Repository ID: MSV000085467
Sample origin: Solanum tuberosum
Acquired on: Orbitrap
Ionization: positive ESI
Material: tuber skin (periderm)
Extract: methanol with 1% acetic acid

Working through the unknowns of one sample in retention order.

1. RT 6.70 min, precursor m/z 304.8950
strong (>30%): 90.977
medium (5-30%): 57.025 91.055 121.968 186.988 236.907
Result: Reads as inorganic or metal-containing ion. This scan alone may not settle the call.

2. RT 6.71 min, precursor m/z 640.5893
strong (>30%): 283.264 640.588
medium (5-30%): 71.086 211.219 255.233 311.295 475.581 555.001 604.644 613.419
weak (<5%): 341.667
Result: Tentative composition C39H78NO5+.
Peak assignments: 71.086: C5H11+ | 255.233: C16H31O2+ | 283.264: C18H35O2+ | 311.295: C20H39O2+ | 640.588: precursor

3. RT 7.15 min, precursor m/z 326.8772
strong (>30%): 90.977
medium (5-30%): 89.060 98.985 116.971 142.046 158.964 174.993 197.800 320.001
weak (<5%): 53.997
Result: Reads as inorganic or metal-containing ion.

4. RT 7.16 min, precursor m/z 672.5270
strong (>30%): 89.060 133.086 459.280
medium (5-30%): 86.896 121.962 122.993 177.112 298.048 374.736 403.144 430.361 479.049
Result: Likely formula C34H70O11 ([M+NH4]+, ion C34H74NO11+). Class: Organooxygen compounds.
Peak assignments: 89.060: C4H9O2+ | 122.993: C2H3O6+ | 133.086: C6H13O3+ | 177.112: C8H17O4+ | 459.280: C20H43O11+
Possible structures for C34H70O11 [M+NH4]+ (probability): CCCCCCCCCCCCCCOCCOCCOCCOCCOCCOCCOCCOCCOCCOCCO 28% | CCCCCCCCCCCCC(C)OCCOCCOCCOCCOCCOCCOCCOCCOCCOCCO (in silico) 5% | something else 67%

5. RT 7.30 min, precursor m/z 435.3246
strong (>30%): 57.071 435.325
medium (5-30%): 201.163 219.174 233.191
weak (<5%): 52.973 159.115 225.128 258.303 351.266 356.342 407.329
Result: Tentative composition C30H43O2+. This scan alone may not settle the call.
Peak assignments: 57.071: C4H9+ | 201.163: C15H21+ | 225.128: C16H17O+ | 233.191: C16H25O+ | 435.325: precursor

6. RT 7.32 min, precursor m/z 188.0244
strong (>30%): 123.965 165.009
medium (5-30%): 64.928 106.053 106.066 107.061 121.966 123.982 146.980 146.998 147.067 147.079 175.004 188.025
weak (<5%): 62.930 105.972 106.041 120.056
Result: Probably not a sample metabolite as such: iron adduct ion, FeC5H12N2O2+.

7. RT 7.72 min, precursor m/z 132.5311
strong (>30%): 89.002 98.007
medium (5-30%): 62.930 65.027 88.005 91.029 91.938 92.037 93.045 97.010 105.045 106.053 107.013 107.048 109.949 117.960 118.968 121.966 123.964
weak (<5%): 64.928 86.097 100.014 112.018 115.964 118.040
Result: Unassigned.

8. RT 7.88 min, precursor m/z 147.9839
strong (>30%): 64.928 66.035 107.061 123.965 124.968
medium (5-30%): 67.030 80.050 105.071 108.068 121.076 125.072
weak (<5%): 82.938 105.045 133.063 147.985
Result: No confident match or formula.

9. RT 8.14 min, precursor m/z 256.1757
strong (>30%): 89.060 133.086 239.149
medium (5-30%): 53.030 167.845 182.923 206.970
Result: [M+NH4]+ of C10H22O6, probably pentaethylene glycol, OCCOCCOCCOCCOCCO. Class: Organooxygen compounds.
Peak assignments: 89.060: C4H9O2+ loss of C6H17NO4 | 133.086: C6H13O3+ loss of C4H13NO3 | 239.149: C10H23O6+ loss of NH3
Possible structures for C10H22O6 [M+NH4]+ (probability): pentaethylene glycol, OCCOCCOCCOCCOCCO 89% | something else 11%

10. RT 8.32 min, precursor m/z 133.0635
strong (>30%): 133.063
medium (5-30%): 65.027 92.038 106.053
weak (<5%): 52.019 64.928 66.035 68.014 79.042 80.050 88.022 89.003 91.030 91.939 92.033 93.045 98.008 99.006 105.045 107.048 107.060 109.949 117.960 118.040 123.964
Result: Losses from the precursor: HCN to 106.053. Fragments with one fitting formula: 118.040 C6H4N3+, 105.045 C6H5N2+, 93.045 C5H5N2+, 91.030 C5H3N2+, 80.050 C5H6N+, 66.035 C4H4N+.

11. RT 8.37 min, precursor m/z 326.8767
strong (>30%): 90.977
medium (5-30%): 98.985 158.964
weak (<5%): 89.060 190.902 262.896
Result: Reads as inorganic or metal-containing ion.

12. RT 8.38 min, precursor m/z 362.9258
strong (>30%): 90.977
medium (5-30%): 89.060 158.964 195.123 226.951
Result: Probably not a sample metabolite as such: salt cluster ion, C5H5O10Na6+.

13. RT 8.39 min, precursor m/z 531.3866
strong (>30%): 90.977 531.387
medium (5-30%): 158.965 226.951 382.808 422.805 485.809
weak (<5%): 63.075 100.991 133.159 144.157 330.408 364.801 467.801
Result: Composition C27H56NaO8+; not identified further. Another ion of the same compound would help confirm this.

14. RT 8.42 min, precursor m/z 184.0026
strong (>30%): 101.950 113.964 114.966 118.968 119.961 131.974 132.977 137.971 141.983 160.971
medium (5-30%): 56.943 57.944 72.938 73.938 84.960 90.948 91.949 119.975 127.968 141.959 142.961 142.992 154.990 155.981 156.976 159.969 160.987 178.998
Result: Reads as inorganic or metal-containing ion.
